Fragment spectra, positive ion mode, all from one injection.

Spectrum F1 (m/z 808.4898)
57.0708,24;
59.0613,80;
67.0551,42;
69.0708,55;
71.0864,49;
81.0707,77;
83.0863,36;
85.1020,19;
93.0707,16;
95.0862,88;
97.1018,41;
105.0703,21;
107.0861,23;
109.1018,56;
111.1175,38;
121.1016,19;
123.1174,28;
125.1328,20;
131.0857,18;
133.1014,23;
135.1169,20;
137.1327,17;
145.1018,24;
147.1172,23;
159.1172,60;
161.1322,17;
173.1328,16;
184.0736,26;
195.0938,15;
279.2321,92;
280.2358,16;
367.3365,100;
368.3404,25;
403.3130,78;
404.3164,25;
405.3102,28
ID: Low-mass fragments fit 145.1018 C11H13+, 125.1328 C9H17+, 123.1174 C9H15+, 121.1016 C9H13+, 111.1175 C8H15+, 109.1018 C8H13+, 107.0861 C8H11+, 105.0703 C8H9+, 97.1018 C7H13+, 95.0862 C7H11+, 93.0707 C7H9+, 85.1020 C6H13+, 83.0863 C6H11+, 81.0707 C6H9+, 71.0864 C5H11+, 69.0708 C5H9+, 67.0551 C5H7+, 59.0613 C2H7N2+, 57.0708 C4H9+. Elutes at 16.1 min.

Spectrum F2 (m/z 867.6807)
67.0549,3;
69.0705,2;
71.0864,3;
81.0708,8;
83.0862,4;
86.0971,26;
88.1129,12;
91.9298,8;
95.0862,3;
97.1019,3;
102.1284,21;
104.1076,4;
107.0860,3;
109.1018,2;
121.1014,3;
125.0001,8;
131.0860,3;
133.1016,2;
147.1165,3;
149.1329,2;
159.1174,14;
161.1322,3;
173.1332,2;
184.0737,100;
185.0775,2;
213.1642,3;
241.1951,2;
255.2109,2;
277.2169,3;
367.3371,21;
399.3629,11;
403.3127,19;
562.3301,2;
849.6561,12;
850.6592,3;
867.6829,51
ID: Low-mass fragments fit 102.1284 C6H16N+, 88.1129 C5H14N+, 86.0971 C5H12N+, 81.0708 C6H9+. Elutes at 16.1 min.

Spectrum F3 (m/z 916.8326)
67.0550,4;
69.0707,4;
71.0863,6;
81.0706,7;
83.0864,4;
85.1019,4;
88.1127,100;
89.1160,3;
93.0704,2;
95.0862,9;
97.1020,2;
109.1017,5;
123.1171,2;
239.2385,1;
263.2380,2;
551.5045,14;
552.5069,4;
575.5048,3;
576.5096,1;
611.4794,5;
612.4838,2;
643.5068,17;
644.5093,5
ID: Low-mass fragments fit 95.0862 C7H11+, 88.1127 C5H14N+, 81.0706 C6H9+, 71.0863 C5H11+. Elutes at 16.1 min.

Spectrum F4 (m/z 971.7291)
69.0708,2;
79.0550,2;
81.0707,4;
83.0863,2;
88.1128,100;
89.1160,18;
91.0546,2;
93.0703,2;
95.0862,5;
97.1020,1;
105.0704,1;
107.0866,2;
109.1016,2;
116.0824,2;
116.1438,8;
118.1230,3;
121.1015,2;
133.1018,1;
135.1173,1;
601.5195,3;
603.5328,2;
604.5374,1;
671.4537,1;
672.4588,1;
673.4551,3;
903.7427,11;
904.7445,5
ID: Low-mass fragments fit 116.1438 C7H18N+, 95.0862 C7H11+, 88.1128 C5H14N+. Elutes at 16.2 min.

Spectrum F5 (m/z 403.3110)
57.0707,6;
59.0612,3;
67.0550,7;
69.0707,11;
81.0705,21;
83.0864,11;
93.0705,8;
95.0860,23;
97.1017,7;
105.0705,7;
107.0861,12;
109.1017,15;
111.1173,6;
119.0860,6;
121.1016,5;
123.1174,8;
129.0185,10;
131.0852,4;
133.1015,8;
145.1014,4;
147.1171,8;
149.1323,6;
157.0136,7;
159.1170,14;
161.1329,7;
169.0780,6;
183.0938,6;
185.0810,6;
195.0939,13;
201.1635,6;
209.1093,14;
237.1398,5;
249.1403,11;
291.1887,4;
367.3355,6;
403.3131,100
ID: Losses from the precursor: HCl to 367.3355. Low-mass fragments fit 123.1174 C9H15+, 121.1016 C9H13+, 119.0860 C9H11+, 111.1173 C8H15+, 109.1017 C8H13+, 107.0861 C8H11+, 105.0705 C8H9+, 97.1017 C7H13+, 95.0860 C7H11+, 93.0705 C7H9+, 83.0864 C6H11+, 81.0705 C6H9+, 69.0707 C5H9+, 67.0550 C5H7+, 59.0612 C2H7N2+, 57.0707 C4H9+. Candidate ion formulas, none certain: C28H39N2+ (score 0.40, explains 91%). Elutes at 16.2 min.

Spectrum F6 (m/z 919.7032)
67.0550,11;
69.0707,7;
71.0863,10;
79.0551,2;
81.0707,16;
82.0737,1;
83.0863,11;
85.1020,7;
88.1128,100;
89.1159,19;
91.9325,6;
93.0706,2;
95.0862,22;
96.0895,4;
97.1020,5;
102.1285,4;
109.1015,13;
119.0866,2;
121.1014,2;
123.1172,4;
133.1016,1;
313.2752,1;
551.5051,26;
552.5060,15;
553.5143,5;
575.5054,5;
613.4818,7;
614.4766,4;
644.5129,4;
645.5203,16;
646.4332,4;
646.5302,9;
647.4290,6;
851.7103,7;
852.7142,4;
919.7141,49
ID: Low-mass fragments fit 109.1015 C8H13+, 95.0862 C7H11+, 88.1128 C5H14N+, 85.1020 C6H13+, 83.0863 C6H11+, 81.0707 C6H9+, 71.0863 C5H11+, 69.0707 C5H9+, 67.0550 C5H7+. Elutes at 16.2 min.

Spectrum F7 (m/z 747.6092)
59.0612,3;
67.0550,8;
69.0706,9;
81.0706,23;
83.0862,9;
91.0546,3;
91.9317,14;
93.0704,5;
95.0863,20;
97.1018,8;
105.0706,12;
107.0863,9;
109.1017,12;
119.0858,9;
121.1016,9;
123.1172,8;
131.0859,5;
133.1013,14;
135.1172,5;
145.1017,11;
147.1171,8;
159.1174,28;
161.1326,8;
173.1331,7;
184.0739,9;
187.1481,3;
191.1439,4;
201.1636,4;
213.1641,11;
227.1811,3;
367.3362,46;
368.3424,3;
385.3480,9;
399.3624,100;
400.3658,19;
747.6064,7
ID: Low-mass fragments fit 145.1017 C11H13+, 123.1172 C9H15+, 121.1016 C9H13+, 109.1017 C8H13+, 107.0863 C8H11+, 105.0706 C8H9+, 97.1018 C7H13+, 95.0863 C7H11+, 83.0862 C6H11+, 81.0706 C6H9+, 69.0706 C5H9+, 67.0550 C5H7+. Candidate ion formulas, none certain: C46H83O7+ (score 0.11, explains 90%); C41H83N2O9+ (score 0.10, explains 95%). Elutes at 16.2 min.

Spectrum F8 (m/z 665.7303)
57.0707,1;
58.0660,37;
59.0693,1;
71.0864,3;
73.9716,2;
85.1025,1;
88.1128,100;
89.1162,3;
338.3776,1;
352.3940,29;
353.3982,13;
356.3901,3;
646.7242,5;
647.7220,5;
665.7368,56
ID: Low-mass fragments fit 88.1128 C5H14N+, 58.0660 C3H8N+. Candidate ion formulas, none certain: C44H93N2O+ (score 0.35, explains 75%). Elutes at 16.2 min.

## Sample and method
Organism or sample type: Homo sapiens
Instrument: Q-Exactive
Preparation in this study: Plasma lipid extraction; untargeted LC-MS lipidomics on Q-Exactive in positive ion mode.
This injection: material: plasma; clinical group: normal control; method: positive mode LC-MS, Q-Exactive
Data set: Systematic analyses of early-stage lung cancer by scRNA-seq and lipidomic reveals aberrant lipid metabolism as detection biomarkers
